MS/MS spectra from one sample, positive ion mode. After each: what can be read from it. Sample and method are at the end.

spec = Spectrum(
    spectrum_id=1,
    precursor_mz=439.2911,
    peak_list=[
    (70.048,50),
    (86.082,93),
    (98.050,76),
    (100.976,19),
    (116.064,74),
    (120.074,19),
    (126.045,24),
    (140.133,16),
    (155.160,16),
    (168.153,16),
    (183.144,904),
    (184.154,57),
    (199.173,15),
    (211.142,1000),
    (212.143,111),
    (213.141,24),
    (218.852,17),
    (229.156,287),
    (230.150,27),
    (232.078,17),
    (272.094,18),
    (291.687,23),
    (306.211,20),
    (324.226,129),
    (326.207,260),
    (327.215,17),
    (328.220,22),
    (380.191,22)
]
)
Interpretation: Likely formula C22H38N4O5 ([M+H]+, ion C22H39N4O5+). This scan alone may not settle the call. Confidence 0.76. tR 2.7 min.
Peak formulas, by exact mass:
- 326.207: C16H28N3O4+
- 324.226: C17H30N3O3+
- 229.156: C11H21N2O3+

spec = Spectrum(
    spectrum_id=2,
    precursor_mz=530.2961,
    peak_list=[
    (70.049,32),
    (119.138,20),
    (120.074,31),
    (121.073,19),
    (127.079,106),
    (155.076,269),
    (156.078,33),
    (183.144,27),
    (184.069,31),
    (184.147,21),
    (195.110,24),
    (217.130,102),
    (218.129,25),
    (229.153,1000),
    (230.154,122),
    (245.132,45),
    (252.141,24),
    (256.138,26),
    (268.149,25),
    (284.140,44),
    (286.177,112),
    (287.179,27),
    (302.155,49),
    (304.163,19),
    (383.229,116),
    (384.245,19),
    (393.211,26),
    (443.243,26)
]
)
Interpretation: Tentative composition C27H40N5O6+. This scan alone may not settle the call. Confidence 0.59. tR 2.7 min.
Peak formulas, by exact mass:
- 284.140: C16H18N3O2+
- 245.132: C19H17+
- 229.153: C11H21N2O3+
- 217.130: C8H17N4O3+
Possible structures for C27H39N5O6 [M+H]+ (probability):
- 13% CCC(C)C(NC(=O)C1CCCN1C(=O)C(Cc1ccccc1)NC(=O)C1CCCN1C(=O)CN)C(=O)O
- 5% CC(C)CC(NC(=O)C1CCCN1C(=O)C(Cc1ccccc1)NC(=O)C1CCCN1C(=O)CN)C(=O)O
- 82% something else

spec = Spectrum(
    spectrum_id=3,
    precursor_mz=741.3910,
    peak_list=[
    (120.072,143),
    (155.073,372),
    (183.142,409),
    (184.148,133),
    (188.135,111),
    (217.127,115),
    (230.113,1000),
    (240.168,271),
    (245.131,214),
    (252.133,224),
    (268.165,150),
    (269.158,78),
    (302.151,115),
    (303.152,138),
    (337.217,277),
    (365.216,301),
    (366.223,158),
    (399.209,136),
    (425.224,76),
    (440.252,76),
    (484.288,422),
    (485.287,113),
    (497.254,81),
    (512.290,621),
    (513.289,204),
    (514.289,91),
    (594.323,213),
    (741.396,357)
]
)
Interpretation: Likely formula C36H52N8O9 ([M+H]+, ion C36H53N8O9+). This scan alone may not settle the call. Confidence 0.81. tR 2.7 min.
Peak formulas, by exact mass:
- 741.396: C36H53N8O9+ (precursor)
- 268.165: C13H22N3O3+
Possible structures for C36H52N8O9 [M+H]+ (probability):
- 44% CCC(C)C(NC(=O)C1CCCN1C(=O)CNC(=O)C1CCCN1C(=O)C(N)Cc1ccccc1)C(=O)N1CCCC1C(=O)NC(CC(N)=O)C(=O)O
- 56% something else

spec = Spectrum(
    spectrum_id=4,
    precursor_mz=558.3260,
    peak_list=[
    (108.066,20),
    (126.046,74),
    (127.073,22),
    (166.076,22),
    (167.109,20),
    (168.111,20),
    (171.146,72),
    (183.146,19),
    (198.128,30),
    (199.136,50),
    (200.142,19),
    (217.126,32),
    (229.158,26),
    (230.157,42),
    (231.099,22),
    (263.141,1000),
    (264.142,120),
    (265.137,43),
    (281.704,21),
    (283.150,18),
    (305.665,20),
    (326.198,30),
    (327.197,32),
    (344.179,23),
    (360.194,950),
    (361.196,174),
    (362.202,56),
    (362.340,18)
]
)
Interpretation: [M+H]+ of C29H43N5O6; a weak lead is CC(C)C(N)C(=O)NC(C(=O)N1CCCC1C(=O)N1CCCC1C(=O)NC(Cc1ccccc1)C(=O)O)C(C)C or something close to it. Confidence 0.64. tR 2.7 min.
Peak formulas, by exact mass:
- 360.194: C19H26N3O4+
Possible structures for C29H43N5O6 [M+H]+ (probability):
- 64% CC(C)C(N)C(=O)NC(C(=O)N1CCCC1C(=O)N1CCCC1C(=O)NC(Cc1ccccc1)C(=O)O)C(C)C
- 36% something else

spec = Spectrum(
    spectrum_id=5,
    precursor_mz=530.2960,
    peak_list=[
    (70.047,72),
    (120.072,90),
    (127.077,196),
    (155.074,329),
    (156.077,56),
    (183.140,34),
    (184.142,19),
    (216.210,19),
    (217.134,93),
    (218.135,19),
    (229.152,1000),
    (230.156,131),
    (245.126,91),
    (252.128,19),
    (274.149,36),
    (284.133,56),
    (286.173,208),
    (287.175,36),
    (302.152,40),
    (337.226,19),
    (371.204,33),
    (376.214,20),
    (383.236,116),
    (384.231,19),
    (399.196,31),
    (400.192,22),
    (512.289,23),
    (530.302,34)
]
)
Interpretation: [M+H]+ of C27H39N5O6; a weak lead is CCC(C)C(NC(=O)C1CCCN1C(=O)C(Cc1ccccc1)NC(=O)C1CCCN1C(=O)CN)C(=O)O or something close to it. Confidence 0.52. tR 2.8 min.
Peak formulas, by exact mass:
- 530.302: C27H40N5O6+ (precursor)
- 302.152: C16H20N3O3+
- 286.173: C8H24N5O6+
- 284.133: C11H18N5O4+
- 229.152: C11H21N2O3+
- 217.134: C13H17N2O+
- 127.077: C7H11O2+
Possible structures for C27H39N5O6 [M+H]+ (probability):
- 23% CCC(C)C(NC(=O)C1CCCN1C(=O)C(Cc1ccccc1)NC(=O)C1CCCN1C(=O)CN)C(=O)O
- 17% CC(C)CC(NC(=O)C1CCCN1C(=O)C(Cc1ccccc1)NC(=O)C1CCCN1C(=O)CN)C(=O)O
- 3% CCC(C)C(NC(=O)C1CCCN1C(=O)C(Cc1ccccc1)NC(=O)CNC(=O)C1CCCN1)C(=O)O (in silico)
- 57% something else

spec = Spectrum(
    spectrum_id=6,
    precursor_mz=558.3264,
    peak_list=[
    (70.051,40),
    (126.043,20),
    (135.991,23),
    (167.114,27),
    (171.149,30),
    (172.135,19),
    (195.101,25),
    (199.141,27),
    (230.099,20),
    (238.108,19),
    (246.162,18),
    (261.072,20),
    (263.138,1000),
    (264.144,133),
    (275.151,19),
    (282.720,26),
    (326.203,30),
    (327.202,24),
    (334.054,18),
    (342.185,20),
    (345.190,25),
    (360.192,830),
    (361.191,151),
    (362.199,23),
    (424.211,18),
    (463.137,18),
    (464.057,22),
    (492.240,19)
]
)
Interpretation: [M+H]+ of C29H43N5O6; probably CC(C)C(N)C(=O)NC(C(=O)N1CCCC1C(=O)N1CCCC1C(=O)NC(Cc1ccccc1)C(=O)O)C(C)C or a near isomer. Confidence 0.75. tR 2.8 min.
Peak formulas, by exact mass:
- 360.192: C19H26N3O4+
Possible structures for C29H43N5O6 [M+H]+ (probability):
- 75% CC(C)C(N)C(=O)NC(C(=O)N1CCCC1C(=O)N1CCCC1C(=O)NC(Cc1ccccc1)C(=O)O)C(C)C
- 25% something else

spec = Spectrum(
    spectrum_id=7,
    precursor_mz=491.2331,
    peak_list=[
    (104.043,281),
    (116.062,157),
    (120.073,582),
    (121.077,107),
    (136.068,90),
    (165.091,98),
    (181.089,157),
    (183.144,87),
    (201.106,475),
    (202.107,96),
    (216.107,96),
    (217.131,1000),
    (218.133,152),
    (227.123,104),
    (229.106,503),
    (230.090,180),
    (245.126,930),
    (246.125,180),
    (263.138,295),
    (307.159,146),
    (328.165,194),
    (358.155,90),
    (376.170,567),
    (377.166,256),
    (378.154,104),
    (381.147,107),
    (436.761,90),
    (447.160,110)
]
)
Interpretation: Tentative composition C24H35N4O5S+. Confidence 0.57. tR 2.8 min.
Peak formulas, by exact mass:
- 381.147: C18H25N2O5S+
- 378.154: C23H24NO2S+
- 263.138: C14H19N2O3+
- 227.123: C11H19N2OS+
- 216.107: C10H18NO2S+
- 201.106: C9H17N2OS+
- 181.089: C7H17O3S+
- 165.091: C10H13O2+

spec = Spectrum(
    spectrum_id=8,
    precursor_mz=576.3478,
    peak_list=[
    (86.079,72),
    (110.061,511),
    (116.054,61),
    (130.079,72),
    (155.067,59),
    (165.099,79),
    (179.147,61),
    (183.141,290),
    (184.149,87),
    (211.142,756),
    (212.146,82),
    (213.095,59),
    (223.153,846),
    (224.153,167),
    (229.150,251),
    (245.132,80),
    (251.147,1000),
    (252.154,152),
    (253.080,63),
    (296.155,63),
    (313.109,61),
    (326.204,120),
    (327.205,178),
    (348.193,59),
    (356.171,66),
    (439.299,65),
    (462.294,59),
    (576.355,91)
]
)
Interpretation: Likely formula C28H45N7O6 ([M+H]+, ion C28H46N7O6+). This scan alone may not settle the call. Confidence 0.88. tR 2.8 min.
Peak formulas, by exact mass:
- 576.355: C28H46N7O6+ (precursor)
- 348.193: C18H26N3O4+
- 296.155: C9H22N5O6+
- 245.132: C19H17+
- 224.153: C10H18N5O+
- 110.061: C6H8NO+
Possible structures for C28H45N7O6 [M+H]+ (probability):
- 30% CC(C)CC(NC(=O)C1CCCN1C(=O)C(CC(C)C)NC(=O)C(N)Cc1cnc[nH]1)C(=O)N1CCCC1C(=O)O
- 3% CCC(C)C(NC(=O)C1CCCN1C(=O)C(NC(=O)C(N)Cc1cnc[nH]1)C(C)CC)C(=O)N1CCCC1C(=O)O (in silico)
- 3% CCC(C)C(NC(=O)C(N)Cc1cnc[nH]1)C(=O)N1CCCC1C(=O)NC(CC(C)C)C(=O)N1CCCC1C(=O)O (in silico)
- 64% something else

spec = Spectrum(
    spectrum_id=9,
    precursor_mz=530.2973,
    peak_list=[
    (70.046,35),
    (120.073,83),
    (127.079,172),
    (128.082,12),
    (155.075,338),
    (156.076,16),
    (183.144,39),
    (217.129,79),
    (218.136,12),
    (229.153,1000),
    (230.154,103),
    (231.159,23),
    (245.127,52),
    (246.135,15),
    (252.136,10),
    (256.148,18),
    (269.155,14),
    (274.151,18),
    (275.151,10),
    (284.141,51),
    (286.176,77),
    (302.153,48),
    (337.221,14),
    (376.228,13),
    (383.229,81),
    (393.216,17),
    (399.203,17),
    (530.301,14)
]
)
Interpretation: [M+H]+ of C27H39N5O6; a weak lead is CCC(C)C(NC(=O)C1CCCN1C(=O)C(Cc1ccccc1)NC(=O)C1CCCN1C(=O)CN)C(=O)O or something close to it. Likely class: Polypeptides. Confidence 0.52. tR 2.8 min.
Peak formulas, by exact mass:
- 530.301: C27H40N5O6+ (precursor)
- 302.153: C16H20N3O3+
- 286.176: C13H24N3O4+
- 229.153: C11H21N2O3+
- 217.129: C8H17N4O3+
Possible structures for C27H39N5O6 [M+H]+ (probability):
- 23% CCC(C)C(NC(=O)C1CCCN1C(=O)C(Cc1ccccc1)NC(=O)C1CCCN1C(=O)CN)C(=O)O
- 17% CC(C)CC(NC(=O)C1CCCN1C(=O)C(Cc1ccccc1)NC(=O)C1CCCN1C(=O)CN)C(=O)O
- 3% CCC(C)C(NC(=O)C1CCCN1C(=O)C(Cc1ccccc1)NC(=O)CNC(=O)C1CCCN1)C(=O)O (in silico)
- 57% something else

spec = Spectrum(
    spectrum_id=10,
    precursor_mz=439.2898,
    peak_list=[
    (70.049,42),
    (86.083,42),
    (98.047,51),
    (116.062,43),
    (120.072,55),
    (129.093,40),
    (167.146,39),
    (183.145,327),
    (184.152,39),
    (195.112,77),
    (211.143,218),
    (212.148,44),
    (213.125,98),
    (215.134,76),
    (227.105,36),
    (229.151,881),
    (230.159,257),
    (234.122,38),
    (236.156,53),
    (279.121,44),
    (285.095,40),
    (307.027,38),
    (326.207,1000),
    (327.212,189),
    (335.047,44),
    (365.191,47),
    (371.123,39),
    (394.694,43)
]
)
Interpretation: Likely formula C22H38N4O5 ([M+H]+, ion C22H39N4O5+). Much of the strong signal is not assigned to this ion. tR 2.8 min.

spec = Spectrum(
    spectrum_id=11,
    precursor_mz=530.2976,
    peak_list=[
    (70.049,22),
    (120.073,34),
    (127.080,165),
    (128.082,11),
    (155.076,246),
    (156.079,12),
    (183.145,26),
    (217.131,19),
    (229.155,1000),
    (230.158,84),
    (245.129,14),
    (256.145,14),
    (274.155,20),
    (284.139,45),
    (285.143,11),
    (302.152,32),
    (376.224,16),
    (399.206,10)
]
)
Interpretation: [M+H]+ of C27H39N5O6; a weak lead is CCC(C)C(NC(=O)C1CCCN1C(=O)C(Cc1ccccc1)NC(=O)C1CCCN1C(=O)CN)C(=O)O or something close to it. Confidence 0.52. tR 2.9 min.
Peak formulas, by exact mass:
- 284.139: C16H18N3O2+
- 229.155: C11H21N2O3+
Possible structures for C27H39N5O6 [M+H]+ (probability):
- 23% CCC(C)C(NC(=O)C1CCCN1C(=O)C(Cc1ccccc1)NC(=O)C1CCCN1C(=O)CN)C(=O)O
- 17% CC(C)CC(NC(=O)C1CCCN1C(=O)C(Cc1ccccc1)NC(=O)C1CCCN1C(=O)CN)C(=O)O
- 3% CCC(C)C(NC(=O)C1CCCN1C(=O)C(Cc1ccccc1)NC(=O)CNC(=O)C1CCCN1)C(=O)O (in silico)
- 57% something else

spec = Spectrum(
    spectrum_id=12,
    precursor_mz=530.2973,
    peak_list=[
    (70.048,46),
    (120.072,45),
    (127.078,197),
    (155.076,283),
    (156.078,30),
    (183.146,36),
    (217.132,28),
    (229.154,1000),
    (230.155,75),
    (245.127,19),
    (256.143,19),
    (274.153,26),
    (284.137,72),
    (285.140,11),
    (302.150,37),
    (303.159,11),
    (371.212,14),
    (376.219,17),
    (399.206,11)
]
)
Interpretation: [M+H]+ of C27H39N5O6; a weak lead is CCC(C)C(NC(=O)C1CCCN1C(=O)C(Cc1ccccc1)NC(=O)C1CCCN1C(=O)CN)C(=O)O or something close to it. Confidence 0.52. tR 2.9 min.
Peak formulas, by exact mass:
- 229.154: C11H21N2O3+
Possible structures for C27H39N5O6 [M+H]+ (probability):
- 23% CCC(C)C(NC(=O)C1CCCN1C(=O)C(Cc1ccccc1)NC(=O)C1CCCN1C(=O)CN)C(=O)O
- 17% CC(C)CC(NC(=O)C1CCCN1C(=O)C(Cc1ccccc1)NC(=O)C1CCCN1C(=O)CN)C(=O)O
- 3% CCC(C)C(NC(=O)C1CCCN1C(=O)C(Cc1ccccc1)NC(=O)CNC(=O)C1CCCN1)C(=O)O (in silico)
- 57% something else

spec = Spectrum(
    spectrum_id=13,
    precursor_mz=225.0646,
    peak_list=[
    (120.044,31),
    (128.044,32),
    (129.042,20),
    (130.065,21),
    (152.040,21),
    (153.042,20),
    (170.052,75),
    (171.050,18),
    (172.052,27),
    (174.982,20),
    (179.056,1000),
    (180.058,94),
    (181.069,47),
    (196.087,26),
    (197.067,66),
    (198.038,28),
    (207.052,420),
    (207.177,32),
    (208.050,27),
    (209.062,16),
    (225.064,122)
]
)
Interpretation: Tentative composition C13H9N2O2+. This scan alone may not settle the call. tR 2.9 min.

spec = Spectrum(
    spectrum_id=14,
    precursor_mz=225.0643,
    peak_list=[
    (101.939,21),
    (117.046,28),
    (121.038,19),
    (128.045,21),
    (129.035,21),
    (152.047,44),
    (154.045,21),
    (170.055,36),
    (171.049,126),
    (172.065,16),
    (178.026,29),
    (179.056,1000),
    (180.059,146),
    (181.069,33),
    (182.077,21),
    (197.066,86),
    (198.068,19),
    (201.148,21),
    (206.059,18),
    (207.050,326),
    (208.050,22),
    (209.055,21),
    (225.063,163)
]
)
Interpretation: Tentative composition C13H9N2O2+. This scan alone may not settle the call. tR 3.0 min.

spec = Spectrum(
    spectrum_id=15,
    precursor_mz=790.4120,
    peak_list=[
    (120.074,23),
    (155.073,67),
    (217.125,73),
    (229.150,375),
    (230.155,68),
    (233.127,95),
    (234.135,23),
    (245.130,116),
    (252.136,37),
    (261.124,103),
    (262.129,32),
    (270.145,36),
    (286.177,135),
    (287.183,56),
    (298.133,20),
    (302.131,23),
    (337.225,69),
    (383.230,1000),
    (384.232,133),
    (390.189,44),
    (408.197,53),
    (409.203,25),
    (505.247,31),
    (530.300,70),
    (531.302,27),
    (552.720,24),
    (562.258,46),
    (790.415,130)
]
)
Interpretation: [M+H]+ of C41H55N7O9; a weak lead is CCC(C)C(NC(=O)C1CCCN1C(=O)CNC(=O)C1CCCN1C(=O)C(Cc1ccccc1)NC(=O)C1CCCN1C(=O)C(N)Cc1ccc(O)cc1)C(=O)O or something close to it. Confidence 0.69. tR 3.0 min.
Possible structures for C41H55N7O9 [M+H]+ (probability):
- 69% CCC(C)C(NC(=O)C1CCCN1C(=O)CNC(=O)C1CCCN1C(=O)C(Cc1ccccc1)NC(=O)C1CCCN1C(=O)C(N)Cc1ccc(O)cc1)C(=O)O
- 31% something else

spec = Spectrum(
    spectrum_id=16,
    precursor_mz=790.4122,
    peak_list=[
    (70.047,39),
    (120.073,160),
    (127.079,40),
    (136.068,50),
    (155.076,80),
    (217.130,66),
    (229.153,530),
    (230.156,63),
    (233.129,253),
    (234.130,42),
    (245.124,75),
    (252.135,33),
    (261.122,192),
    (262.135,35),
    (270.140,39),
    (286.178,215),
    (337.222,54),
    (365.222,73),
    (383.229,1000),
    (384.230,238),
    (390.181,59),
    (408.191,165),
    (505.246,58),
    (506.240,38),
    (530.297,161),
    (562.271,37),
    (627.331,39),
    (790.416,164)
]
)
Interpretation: Tentative composition C41H56N7O9+. This scan alone may not settle the call. Confidence 0.66. tR 3.0 min.
Peak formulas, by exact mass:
- 790.416: C41H56N7O9+ (precursor)
- 261.122: C14H17N2O3+
- 245.124: C9H17N4O4+
- 233.129: C13H17N2O2+
- 229.153: C11H21N2O3+
- 217.130: C8H17N4O3+
Possible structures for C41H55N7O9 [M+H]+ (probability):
- 42% CCC(C)C(NC(=O)C1CCCN1C(=O)CNC(=O)C1CCCN1C(=O)C(Cc1ccccc1)NC(=O)C1CCCN1C(=O)C(N)Cc1ccc(O)cc1)C(=O)O
- 58% something else

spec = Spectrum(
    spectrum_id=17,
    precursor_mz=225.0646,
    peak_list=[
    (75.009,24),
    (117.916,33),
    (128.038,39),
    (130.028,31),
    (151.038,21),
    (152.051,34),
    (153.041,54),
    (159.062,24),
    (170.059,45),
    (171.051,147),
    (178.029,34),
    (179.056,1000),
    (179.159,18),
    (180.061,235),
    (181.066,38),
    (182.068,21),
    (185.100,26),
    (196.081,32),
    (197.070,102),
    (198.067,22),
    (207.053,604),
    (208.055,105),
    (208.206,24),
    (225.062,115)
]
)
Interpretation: The ion is C13H9N2O2+. This scan alone may not settle the call. tR 3.0 min.

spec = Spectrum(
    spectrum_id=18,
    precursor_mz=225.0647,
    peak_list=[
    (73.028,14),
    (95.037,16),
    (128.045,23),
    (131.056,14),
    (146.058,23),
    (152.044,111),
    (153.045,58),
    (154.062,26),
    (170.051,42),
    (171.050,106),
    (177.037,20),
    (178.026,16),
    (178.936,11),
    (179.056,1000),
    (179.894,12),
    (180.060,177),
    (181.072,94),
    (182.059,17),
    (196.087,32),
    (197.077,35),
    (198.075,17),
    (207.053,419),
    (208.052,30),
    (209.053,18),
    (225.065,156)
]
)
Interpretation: [M+H]+ of C13H8N2O2: phenazine-1-carboxylic acid, O=C(O)c1cccc2nc3ccccc3nc12. tR 3.1 min.

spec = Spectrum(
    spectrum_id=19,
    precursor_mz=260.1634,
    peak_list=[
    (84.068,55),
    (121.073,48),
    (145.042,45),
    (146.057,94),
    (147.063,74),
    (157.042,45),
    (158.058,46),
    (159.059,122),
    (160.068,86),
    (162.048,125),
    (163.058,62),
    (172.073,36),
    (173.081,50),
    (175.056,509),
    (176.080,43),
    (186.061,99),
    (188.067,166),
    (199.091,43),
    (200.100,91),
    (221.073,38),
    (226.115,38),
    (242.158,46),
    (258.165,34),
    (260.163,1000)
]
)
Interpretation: Tentative composition C16H22NO2+. tR 3.1 min.

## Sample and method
Organism: Pseudomonas aeruginosa
Mass spectrometer: microTOF LC
Strain: PA14
Genotype: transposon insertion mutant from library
Extract: ethyl acetate/methanol
Title: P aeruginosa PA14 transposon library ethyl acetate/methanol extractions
